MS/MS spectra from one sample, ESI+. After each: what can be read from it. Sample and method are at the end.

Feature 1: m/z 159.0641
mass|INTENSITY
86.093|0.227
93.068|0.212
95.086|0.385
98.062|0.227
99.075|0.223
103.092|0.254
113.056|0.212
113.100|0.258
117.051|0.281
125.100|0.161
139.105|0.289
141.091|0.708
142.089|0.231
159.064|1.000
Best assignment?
Not annotated. Retention time: 175 s.

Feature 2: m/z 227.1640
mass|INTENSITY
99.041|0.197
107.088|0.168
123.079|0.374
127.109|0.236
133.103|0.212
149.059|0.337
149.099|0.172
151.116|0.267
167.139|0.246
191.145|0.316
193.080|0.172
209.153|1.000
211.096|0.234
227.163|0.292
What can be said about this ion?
Composition C13H23O3+; not identified further. Much of the strong signal is not assigned to this ion. Retention time: 168 s.

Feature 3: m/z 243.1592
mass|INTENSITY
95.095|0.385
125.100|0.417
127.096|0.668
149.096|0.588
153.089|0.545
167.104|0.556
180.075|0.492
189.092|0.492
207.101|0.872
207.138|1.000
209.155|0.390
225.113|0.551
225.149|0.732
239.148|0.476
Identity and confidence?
Tentative composition C13H23O4+. Much of the strong signal is not assigned to this ion. Retention time: 145 s.

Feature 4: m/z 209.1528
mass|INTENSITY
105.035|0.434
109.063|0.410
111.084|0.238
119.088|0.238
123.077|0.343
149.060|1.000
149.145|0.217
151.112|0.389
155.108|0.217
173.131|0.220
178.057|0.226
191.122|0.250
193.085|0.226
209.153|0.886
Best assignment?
Composition C13H21O2+; not identified further. A better scan would help confirm this. Much of the strong signal is not assigned to this ion. Retention time: 179 s.

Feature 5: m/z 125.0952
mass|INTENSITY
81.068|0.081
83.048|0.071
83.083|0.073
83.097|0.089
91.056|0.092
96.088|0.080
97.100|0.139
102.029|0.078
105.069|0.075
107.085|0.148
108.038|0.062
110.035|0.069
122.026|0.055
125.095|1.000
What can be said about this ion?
Precursor loses H2O to 107.085, CO to 97.100, C3H6 to 83.048. By mass alone: 107.085 C8H11+. Retention time: 165 s.

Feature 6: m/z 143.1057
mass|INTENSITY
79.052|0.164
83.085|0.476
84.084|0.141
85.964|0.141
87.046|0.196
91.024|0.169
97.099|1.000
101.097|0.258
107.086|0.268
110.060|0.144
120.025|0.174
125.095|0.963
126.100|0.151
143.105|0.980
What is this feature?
Precursor loses H2O to 125.095, CH2O2 to 97.099, C2H4O2 to 83.085. By mass alone: 83.085 C6H11+. Retention time: 166 s.

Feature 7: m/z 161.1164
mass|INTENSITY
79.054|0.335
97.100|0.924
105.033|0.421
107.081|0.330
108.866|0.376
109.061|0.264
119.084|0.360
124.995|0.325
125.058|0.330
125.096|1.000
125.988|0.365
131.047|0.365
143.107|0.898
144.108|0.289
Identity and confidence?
Composition C8H17O3+; not identified further. A better scan would help confirm this. Retention time: 167 s.

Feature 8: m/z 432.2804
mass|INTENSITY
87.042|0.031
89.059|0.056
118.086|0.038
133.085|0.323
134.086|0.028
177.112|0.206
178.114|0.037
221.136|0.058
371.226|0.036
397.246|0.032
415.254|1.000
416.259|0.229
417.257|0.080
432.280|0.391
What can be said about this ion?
Likely Nonaethylene glycol, OCCOCCOCCOCCOCCOCCOCCOCCOCCO (C18H38O10, [M+NH4]+). Class: Organooxygen compounds. Retention time: 158 s.
Peak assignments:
- 89.059 C4H9O2+ (piece *CCOCCO)
- 133.085 C6H13O3+ (piece *CCOCCOCCO)
- 177.112 C8H17O4+ (piece *CCOCCOCCOCCO)
- 415.254 C18H39O10+ (loss of NH3)
- 432.280 C18H42NO10+ precursor
Structure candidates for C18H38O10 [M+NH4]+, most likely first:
- Nonaethylene glycol, OCCOCCOCCOCCOCCOCCOCCOCCOCCO: 84%
- other: 16%

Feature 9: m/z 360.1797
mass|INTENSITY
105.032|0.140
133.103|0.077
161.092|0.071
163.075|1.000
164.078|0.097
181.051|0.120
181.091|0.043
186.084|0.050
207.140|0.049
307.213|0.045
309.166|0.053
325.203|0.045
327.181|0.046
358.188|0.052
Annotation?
Tentative composition C20H26NO5+. Retention time: 157 s.
Peak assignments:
- 163.075 C10H11O2+ (loss of C10H15NO3)
- 181.051 C12H7NO+•

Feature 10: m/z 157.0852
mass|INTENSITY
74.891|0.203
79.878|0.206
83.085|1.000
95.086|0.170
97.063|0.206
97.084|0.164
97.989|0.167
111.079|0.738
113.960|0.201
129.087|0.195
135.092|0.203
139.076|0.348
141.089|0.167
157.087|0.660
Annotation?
Precursor loses CH2O2 to 111.079, C2H4O2 to 97.063, C2H2O3 to 83.085. By mass alone: 95.086 C7H11+, 83.085 C6H11+. Retention time: 159 s.

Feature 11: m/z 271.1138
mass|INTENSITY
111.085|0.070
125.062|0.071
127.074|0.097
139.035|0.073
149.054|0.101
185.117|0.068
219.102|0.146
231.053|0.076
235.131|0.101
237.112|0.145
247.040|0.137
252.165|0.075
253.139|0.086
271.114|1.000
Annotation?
Tentative composition C11H20NaO6+. Another ion of the same compound would help confirm this. Retention time: 160 s.

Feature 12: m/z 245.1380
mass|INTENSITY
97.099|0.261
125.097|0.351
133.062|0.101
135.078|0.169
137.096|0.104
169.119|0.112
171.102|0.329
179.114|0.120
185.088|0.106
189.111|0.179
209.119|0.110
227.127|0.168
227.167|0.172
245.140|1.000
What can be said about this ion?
Precursor loses H2O to 227.127. By mass alone: 137.096 C9H13O+. Retention time: 178 s.

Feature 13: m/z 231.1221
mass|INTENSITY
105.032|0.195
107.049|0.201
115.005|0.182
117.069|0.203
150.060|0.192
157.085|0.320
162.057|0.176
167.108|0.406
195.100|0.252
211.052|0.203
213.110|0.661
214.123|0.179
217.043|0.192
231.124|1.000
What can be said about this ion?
Precursor loses H2O to 213.110, 2 H2O to 195.100. Retention time: 158 s.

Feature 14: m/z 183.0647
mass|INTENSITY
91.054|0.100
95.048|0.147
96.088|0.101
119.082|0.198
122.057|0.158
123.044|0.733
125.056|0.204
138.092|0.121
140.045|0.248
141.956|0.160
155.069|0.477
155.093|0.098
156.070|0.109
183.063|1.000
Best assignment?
Tentative composition C9H11O4+. Retention time: 161 s.

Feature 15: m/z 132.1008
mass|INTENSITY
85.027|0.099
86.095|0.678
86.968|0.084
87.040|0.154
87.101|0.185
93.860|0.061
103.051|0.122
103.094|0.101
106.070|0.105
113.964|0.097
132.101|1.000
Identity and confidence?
Precursor loses CH2O2 to 86.095. By mass alone: 86.095 C5H12N+. Retention time: 157 s.

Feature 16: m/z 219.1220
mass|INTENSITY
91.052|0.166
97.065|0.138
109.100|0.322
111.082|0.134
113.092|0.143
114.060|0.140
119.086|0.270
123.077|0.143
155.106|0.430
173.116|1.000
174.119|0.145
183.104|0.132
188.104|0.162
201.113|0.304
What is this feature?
Tentative composition C10H19O5+. Retention time: 175 s.

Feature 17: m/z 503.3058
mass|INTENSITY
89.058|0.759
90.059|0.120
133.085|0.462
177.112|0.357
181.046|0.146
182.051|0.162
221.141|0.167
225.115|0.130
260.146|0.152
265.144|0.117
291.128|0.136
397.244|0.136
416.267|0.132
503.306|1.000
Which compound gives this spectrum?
Composition C22H47O12+; not identified further. Retention time: 171 s.

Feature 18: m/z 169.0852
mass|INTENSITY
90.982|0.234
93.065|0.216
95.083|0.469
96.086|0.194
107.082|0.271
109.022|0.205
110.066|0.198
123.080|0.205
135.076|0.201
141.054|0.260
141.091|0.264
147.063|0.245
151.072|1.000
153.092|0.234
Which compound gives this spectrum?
Tentative composition C9H13O3+. Retention time: 148 s.

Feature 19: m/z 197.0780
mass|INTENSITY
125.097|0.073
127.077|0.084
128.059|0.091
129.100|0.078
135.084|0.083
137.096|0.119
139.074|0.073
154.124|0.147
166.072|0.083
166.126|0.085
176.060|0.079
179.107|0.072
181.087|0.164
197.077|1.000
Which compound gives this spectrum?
Tentative composition C8H14NaO4+. Another ion of the same compound would help confirm this. Retention time: 158 s.

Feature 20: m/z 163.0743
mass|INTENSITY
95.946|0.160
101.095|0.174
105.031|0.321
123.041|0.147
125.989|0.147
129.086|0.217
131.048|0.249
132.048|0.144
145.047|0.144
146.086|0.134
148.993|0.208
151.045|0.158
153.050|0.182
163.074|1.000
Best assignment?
Precursor loses CH4O to 131.048, H2S to 129.086. Retention time: 169 s.

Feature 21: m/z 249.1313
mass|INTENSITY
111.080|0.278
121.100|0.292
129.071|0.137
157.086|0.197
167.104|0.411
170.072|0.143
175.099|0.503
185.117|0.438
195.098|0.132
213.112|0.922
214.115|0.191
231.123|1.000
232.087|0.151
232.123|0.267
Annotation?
Precursor loses 3 H2O to 195.098. By mass alone: 121.100 C9H13+. Retention time: 160 s.

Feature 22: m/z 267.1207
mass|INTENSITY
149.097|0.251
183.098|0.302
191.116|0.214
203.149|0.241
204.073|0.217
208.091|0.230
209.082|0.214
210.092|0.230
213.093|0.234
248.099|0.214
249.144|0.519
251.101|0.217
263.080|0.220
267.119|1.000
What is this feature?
Tentative composition C12H20NaO5+. Another ion of the same compound would help confirm this. Much of the strong signal is not assigned to this ion. Retention time: 146 s.

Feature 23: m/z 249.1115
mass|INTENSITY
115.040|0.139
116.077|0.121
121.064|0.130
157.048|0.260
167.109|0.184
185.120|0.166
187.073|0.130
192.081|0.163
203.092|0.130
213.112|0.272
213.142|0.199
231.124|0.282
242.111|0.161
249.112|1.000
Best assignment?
Tentative composition C14H17O4+. A better scan would help confirm this. Much of the strong signal is not assigned to this ion. Retention time: 164 s.

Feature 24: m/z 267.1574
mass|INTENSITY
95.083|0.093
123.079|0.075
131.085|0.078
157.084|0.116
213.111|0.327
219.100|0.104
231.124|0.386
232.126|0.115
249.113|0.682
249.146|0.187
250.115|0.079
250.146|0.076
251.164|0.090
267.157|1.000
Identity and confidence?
Composition C13H24NaO4+; not identified further. A better scan would help confirm this. Retention time: 161 s.

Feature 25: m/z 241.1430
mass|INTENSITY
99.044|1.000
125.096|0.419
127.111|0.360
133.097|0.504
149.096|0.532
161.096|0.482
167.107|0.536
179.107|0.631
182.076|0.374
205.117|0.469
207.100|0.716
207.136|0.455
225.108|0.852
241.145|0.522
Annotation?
By mass alone: 133.097 C5H13N2O2+, 125.096 C8H13O+. Retention time: 170 s.

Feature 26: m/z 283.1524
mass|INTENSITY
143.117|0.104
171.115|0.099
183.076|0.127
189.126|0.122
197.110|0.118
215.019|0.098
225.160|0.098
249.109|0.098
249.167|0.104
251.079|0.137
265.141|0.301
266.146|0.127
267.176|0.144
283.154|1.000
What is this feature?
Tentative composition C15H23O5+. A better scan would help confirm this. Retention time: 145 s.

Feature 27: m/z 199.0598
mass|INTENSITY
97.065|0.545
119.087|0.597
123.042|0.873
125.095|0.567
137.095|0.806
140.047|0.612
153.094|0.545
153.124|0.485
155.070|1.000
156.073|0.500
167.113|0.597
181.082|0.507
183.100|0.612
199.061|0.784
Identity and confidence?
[M+H]+ of C9H10O5; best candidate, uncertain: Syringic acid, COc1cc(C(=O)O)cc(OC)c1O. Much of the strong signal is not assigned to this ion. Retention time: 178 s.

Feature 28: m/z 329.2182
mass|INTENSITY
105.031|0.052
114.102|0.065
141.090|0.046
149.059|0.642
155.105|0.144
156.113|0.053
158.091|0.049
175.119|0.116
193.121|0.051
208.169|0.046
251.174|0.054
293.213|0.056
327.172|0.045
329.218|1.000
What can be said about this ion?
Likely formula C15H28N4O4 ([M+H]+, ion C15H29N4O4+). Class: Carboxylic acids and derivatives. A better scan would help confirm this. Retention time: 170 s.
Peak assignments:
- 114.102 C5H12N3+
- 141.090 C8H13O2+ (loss of C7H16N4O2)
- 149.059 C9H9O2+ (loss of C6H20N4O2)
- 155.105 C9H15O2+ (loss of C6H14N4O2)
- 175.119 C6H15N4O2+ (loss of C9H14O2)
- 193.121 C12H17O2+ (loss of C3H12N4O2)
- 208.169 C13H22NO+ (loss of C2H7N3O3)
- 251.174 C14H23N2O2+ (loss of CH6N2O2)
- 329.218 C15H29N4O4+ precursor

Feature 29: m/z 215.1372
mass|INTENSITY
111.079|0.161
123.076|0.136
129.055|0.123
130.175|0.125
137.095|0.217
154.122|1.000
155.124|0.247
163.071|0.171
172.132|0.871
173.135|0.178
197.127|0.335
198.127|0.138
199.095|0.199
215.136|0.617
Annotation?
Precursor loses H2O to 197.127. By mass alone: 154.122 C9H16NO+. Retention time: 155 s.

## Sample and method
Species: Homo sapiens
Instrument: maXis
Preparation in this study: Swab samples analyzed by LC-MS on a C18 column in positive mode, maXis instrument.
Method: C18 column, positive mode, maXis
Material: skin swab, head
Study: Surferbiome London
